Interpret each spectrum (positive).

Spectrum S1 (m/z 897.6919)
597.5530/53
599.6147/58
615.5622/68
617.5508/533 C40H73O4+
619.5196/999
620.3328/39
621.5463/289 C39H73O5+
837.7693/39
879.9212/110
880.8242/39
Call: C57H94NaO6+; most likely C57H94O6 as [M+Na]+. No structure assigned. Class: Glycerolipids. This scan alone may not settle the call. (p = 0.89). RT = 26.2 min

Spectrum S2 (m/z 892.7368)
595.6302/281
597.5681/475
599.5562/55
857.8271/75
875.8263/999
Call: Best ion formula, uncertain: C57H98NO6+. Much of the strong signal is not assigned to this ion. RT = 26.0 min

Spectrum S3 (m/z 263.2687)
132.1381/999 C7H18NO+ loss of C7H17NO
Call: Best ion formula, uncertain: C14H35N2O2+. (p = 0.74). RT = 26.1 min

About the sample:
Organism: Homo sapiens
Instrument: LTQ Velos ETD
Method: LC-MS/MS lipidomics positive mode
Clinical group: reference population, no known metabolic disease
Material: blood plasma
Title: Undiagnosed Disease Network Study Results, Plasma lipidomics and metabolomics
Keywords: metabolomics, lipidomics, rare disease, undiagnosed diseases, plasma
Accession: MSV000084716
